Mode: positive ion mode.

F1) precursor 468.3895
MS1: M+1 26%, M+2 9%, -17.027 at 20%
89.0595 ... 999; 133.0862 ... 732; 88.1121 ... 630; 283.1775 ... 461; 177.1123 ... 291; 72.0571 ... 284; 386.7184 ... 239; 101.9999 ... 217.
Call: Ion formula probably C24H54NO7+. Class: Organooxygen compounds. Confidence 0.77. Retention 19.8 min. CE 30.

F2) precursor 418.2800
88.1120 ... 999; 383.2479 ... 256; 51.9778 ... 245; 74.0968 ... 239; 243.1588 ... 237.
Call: Ion formula probably C21H40NO7+. This scan alone may not settle the call. Confidence 0.83. The spectrum may be mixed. Retention 19.8 min. CE 30.

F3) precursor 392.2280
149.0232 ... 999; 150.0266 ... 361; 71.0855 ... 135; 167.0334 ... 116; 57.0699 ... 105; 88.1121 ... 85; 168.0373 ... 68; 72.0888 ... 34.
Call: Ion formula probably C18H34NO8+. This spectrum alone may not be enough to confirm it. Confidence 0.62. The spectrum may be mixed. Retention 19.8 min. CE 30.

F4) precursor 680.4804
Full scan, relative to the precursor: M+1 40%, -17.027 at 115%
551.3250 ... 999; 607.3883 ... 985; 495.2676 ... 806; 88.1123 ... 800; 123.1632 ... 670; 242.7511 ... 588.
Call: Ion formula probably C42H67NO4P+. Retention 19.8 min. CE 30.

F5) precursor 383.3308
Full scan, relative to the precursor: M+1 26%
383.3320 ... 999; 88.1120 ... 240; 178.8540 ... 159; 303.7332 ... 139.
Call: Ion formula probably C27H43O+. This scan alone may not settle the call. Retention 19.8 min. CE 30.

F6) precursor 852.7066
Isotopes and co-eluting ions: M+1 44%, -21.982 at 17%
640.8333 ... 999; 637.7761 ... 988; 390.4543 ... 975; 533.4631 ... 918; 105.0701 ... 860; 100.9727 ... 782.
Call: Ion formula probably C54H94NO6+. Much of the strong signal is not assigned to this ion. Retention 19.8 min. CE 30.

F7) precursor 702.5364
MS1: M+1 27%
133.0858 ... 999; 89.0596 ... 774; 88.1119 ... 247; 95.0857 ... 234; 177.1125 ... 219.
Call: Ion formula probably C35H76NO12+. Confidence 0.72. Retention 19.8 min. CE 30.

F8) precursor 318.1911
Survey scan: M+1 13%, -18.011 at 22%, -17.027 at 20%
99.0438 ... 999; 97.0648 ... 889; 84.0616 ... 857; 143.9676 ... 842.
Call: Composition C15H28NO6+; not identified further. This scan alone may not settle the call. Confidence 0.94. Retention 19.9 min. CE 30.

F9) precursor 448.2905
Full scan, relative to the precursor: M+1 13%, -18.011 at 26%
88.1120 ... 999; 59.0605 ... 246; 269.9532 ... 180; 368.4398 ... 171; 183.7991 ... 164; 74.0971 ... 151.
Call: Fragments with one fitting formula: 88.1120 C5H14N+, 59.0605 C2H7N2+. Formula: undetermined. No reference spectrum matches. Retention 19.9 min. CE 30.

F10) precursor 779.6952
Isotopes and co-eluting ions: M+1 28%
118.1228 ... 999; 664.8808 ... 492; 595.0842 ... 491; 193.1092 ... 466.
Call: Composition C48H92NO6+; not identified further. Class: Glycerolipids. What was isolated is the M+1 isotope of that ion. Confidence 0.96. Retention 19.9 min. CE 30.

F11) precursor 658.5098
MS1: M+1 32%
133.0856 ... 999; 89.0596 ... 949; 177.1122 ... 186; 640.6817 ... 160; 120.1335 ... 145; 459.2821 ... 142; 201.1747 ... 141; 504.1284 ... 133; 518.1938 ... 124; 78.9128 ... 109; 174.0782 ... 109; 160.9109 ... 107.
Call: Likely formula C33H68O11 ([M+NH4]+, ion C33H72NO11+). Class: Organooxygen compounds. This scan alone may not settle the call. Confidence 0.78. Retention 19.9 min. CE 30.
Chance of each structure for C33H68O11 [M+NH4]+: C13-Alcohol-10-ethoxylate, CCCCCCCCCCCCCOCCOCCOCCOCCOCCOCCOCCOCCOCCOCCO (0.18); none of these (0.82)

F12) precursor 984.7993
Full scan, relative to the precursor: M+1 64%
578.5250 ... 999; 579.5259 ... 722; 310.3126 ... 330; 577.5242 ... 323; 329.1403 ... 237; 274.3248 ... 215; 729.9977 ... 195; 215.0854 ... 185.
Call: [M+H]+ of C57H110NO9P; a weak lead is CCCCCCCCC=CCCCCCCCCCCCCCC(=O)OC(COC(=O)CCCCCCCCC)COP(=O)(O)OCCNC(=O)CCCCCCCCCCCCCCCCC or something close to it. This scan alone may not settle the call. Confidence 0.52. Retention 19.9 min. CE 30.
Chance of each structure for C57H110NO9P [M+H]+: CCCCCCCCC=CCCCCCCCC(=O)OC(COC(=O)CCCCCCCCCCCCCCC)COP(=O)(O)OCCNC(=O)CCCCCCCCCCCCCCCCC (0.29); CCCCCCC=CCCCCCCCCCC(=O)OCC(COP(=O)(O)OCCNC(=O)CCCCCCCCCCCCCCCCC)OC(=O)CCCCCCCCCCCCCCC (0.14); CCCCCCCCC=CCCCCCCCCCCCCCCCC(=O)OC(COC(=O)CCCCCCC)COP(=O)(O)OCCNC(=O)CCCCCCCCCCCCCCCCC (0.04); CCCCCCCCC=CCCCCCCCCCCCCCC(=O)OC(COC(=O)CCCCCCCCC)COP(=O)(O)OCCNC(=O)CCCCCCCCCCCCCCCCC (0.03); none of these (0.50)

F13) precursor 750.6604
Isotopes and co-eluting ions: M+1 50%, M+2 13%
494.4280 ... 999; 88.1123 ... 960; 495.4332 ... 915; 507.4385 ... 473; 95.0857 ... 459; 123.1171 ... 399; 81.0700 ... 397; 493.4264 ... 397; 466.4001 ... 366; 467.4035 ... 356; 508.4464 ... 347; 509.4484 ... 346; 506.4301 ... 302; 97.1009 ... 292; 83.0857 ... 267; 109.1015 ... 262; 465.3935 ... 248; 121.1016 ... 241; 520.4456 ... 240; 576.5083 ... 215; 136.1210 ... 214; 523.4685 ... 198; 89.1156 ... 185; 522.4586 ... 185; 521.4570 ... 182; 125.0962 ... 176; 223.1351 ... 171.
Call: Fragments: 123.1171 C9H15+, 95.0857 C7H11+, 81.0700 C6H9+. Ion formula probably C46H88NO6+. Retention 19.9 min. CE 30.

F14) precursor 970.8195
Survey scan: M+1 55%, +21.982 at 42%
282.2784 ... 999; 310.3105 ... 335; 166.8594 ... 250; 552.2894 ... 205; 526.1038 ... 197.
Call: Likely formula C57H112NO8P ([M+H]+, ion C57H113NO8P+). Class: Glycerophospholipids. Confidence 0.72. Retention 19.9 min. CE 30.
Chance of each structure for C57H112NO8P [M+H]+: CCCCCCCCC=CCCCCCCCC(=O)OC(COCCCCCCCCCCCCCCCCCC)COP(=O)(O)OCCNC(=O)CCCCCCCCCCCCCCC (0.07); CCCCCCCCC=CCCCCCCCCOCC(COP(=O)(O)OCCNC(=O)CCCCCCCCCCCCCCC)OC(=O)CCCCCCCCCCCCCCCCC (0.03); none of these (0.90)

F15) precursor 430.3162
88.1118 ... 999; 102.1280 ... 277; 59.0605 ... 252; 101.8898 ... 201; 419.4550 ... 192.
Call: Fragments with one fitting formula: 102.1280 C6H16N+, 88.1118 C5H14N+, 59.0605 C2H7N2+. Formula: undetermined. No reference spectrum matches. The spectrum may be mixed. Retention 19.9 min. CE 30.

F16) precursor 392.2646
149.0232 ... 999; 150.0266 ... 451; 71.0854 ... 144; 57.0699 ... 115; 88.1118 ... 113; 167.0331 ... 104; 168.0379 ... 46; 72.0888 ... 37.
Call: Ion formula probably C19H38NO7+. Another ion of the same compound would help confirm this. Confidence 0.58. The spectrum may be mixed. Retention 19.9 min. CE 30.

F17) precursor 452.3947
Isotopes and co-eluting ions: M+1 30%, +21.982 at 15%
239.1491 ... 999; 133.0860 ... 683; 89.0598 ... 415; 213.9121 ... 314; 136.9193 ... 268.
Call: Likely formula C24H50O6 ([M+NH4]+, ion C24H54NO6+). Confidence 0.71. Retention 19.9 min. CE 30.
Chance of each structure for C24H50O6 [M+NH4]+: CCCCCCCCCCCCCCOCCOCCOCCOCCOCCO (0.26); none of these (0.74)

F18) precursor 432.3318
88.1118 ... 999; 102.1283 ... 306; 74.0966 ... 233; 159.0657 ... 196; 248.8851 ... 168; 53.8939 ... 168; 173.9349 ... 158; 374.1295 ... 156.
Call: Ion formula probably C23H46NO6+. This spectrum alone may not be enough to confirm it. Confidence 0.63. The spectrum may be mixed. Retention 19.9 min. CE 30.

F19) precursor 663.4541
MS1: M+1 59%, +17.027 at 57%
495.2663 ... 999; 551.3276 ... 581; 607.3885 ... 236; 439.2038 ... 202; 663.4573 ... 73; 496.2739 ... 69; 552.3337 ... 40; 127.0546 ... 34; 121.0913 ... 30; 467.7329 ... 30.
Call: Likely Tris(2,4-di-tert-butylphenyl)phosphate, CC(C)(C)c1ccc(OP(=O)(Oc2ccc(C(C)(C)C)cc2C(C)(C)C)Oc2ccc(C(C)(C)C)cc2C(C)(C)C)c(C(C)(C)C)c1 (C42H63O4P, [M+H]+). Class: Organic phosphoric acids and derivatives. Confidence 0.82. Retention 19.9 min. CE 30.
Chance of each structure for C42H63O4P [M+H]+: Tris(2,4-di-tert-butylphenyl)phosphate, CC(C)(C)c1ccc(OP(=O)(Oc2ccc(C(C)(C)C)cc2C(C)(C)C)Oc2ccc(C(C)(C)C)cc2C(C)(C)C)c(C(C)(C)C)c1 (0.82); none of these (0.18)

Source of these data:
Species: Caenorhabditis elegans
Acquired on: Thermo Orbitrap ID-X Tribrid
Method: positive mode lipidomics, C18
Medium: NGM plates with OP50, 51 mM NaCl
Material: whole worms (day 1 adults)
Time: day 1 adult
Genotype: osm-8(dr170) mutant
Sample: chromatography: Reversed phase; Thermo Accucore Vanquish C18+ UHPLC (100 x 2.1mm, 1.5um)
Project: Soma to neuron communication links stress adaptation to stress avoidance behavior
